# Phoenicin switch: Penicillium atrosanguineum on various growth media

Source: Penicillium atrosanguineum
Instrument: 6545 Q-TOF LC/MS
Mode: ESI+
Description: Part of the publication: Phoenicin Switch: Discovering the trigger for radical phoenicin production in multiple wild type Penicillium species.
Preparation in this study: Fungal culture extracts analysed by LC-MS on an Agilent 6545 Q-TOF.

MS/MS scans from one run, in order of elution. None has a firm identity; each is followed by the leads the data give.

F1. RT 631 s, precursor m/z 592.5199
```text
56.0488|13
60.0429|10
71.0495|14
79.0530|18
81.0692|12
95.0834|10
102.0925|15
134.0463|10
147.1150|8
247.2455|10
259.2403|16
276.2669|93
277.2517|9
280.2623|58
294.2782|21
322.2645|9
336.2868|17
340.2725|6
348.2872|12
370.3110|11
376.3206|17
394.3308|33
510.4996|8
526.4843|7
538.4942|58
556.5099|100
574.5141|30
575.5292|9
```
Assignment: Reads as inorganic or metal-containing ion. This scan alone may not settle the call.

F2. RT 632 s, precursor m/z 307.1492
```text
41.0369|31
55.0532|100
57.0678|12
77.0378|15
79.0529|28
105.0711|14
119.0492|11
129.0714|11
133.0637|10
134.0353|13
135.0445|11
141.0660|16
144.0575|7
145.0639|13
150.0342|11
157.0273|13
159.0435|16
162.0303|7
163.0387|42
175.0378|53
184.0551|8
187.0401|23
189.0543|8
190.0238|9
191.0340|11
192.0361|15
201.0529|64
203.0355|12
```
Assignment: Small ions: 77.0378 C6H5+, 55.0532 C4H7+. No confident formula. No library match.

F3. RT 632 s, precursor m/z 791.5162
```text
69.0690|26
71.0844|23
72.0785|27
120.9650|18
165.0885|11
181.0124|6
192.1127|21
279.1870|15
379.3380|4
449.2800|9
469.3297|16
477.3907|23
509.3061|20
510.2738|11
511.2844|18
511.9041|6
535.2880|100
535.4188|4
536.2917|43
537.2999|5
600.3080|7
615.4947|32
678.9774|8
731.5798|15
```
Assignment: Ion formula probably C43H77NaO9P+. Another ion of the same compound would help confirm this.

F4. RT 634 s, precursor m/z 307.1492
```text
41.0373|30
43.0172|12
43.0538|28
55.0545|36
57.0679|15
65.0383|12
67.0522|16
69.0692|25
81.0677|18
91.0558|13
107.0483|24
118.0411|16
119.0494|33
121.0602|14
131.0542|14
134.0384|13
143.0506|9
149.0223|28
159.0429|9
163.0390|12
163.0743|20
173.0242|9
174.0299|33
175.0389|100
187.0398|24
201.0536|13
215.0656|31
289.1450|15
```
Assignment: Small ions: 69.0692 C5H9+, 65.0383 C5H5+, 55.0545 C4H7+, 43.0538 C3H7+, 43.0172 C2H3O+. No confident formula. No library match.

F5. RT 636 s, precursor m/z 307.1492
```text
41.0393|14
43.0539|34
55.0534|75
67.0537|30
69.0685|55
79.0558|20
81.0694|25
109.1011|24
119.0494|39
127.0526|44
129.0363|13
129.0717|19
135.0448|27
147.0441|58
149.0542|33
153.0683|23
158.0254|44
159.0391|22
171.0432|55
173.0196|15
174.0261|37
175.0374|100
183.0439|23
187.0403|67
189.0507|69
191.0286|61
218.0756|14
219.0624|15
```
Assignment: Small ions: 109.1011 C8H13+, 81.0694 C6H9+, 67.0537 C5H7+, 55.0534 C4H7+, 43.0539 C3H7+, 41.0393 C3H5+. No confident formula. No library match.

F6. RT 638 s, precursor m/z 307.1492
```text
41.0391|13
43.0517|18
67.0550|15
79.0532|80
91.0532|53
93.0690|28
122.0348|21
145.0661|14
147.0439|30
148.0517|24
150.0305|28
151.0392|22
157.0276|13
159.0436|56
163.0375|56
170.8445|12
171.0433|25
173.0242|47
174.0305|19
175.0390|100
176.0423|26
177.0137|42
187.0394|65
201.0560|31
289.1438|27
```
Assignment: Small ions: 67.0550 C5H7+, 41.0391 C3H5+. No confident formula. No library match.

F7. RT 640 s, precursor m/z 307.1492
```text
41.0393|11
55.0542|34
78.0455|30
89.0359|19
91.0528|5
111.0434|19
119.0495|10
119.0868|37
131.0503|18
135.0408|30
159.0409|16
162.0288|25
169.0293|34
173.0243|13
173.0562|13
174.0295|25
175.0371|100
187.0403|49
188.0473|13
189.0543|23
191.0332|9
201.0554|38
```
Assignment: Small ions: 55.0542 C4H7+, 41.0393 C3H5+. No confident formula. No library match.

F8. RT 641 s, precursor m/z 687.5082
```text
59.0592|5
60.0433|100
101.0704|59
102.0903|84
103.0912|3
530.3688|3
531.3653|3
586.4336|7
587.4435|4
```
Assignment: Small ions: 101.0704 C4H9N2O+, 60.0433 C2H6NO+, 59.0592 C2H7N2+. No confident formula. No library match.

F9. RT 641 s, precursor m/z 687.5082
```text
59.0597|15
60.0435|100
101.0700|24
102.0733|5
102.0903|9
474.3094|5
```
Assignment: Small ions: 101.0700 C4H9N2O+, 60.0435 C2H6NO+, 59.0597 C2H7N2+. No confident formula. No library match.

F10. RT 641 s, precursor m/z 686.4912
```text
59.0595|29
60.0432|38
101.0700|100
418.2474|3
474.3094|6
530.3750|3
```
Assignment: Small ions: 101.0700 C4H9N2O+, 60.0432 C2H6NO+, 59.0595 C2H7N2+. No confident formula. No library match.

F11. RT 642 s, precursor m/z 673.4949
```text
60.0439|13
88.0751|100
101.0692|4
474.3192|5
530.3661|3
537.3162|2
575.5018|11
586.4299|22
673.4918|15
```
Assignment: Small ions: 88.0751 C4H10NO+, 60.0439 C2H6NO+. No confident formula. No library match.

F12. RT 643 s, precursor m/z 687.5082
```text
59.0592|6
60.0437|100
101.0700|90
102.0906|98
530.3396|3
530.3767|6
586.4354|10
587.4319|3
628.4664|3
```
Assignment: Small ions: 101.0700 C4H9N2O+, 60.0437 C2H6NO+, 59.0592 C2H7N2+. No confident formula. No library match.

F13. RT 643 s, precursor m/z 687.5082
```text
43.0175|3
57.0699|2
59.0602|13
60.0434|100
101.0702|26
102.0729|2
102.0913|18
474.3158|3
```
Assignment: Small ions: 101.0702 C4H9N2O+, 60.0434 C2H6NO+, 59.0602 C2H7N2+. No confident formula. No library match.

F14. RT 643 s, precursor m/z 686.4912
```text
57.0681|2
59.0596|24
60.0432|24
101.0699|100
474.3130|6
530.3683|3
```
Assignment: Small ions: 101.0699 C4H9N2O+, 60.0432 C2H6NO+, 59.0596 C2H7N2+. No confident formula. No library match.

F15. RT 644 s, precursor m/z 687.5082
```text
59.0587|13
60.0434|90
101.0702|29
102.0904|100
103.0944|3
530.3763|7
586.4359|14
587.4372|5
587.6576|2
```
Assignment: Small ions: 101.0702 C4H9N2O+, 60.0434 C2H6NO+. No confident formula. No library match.
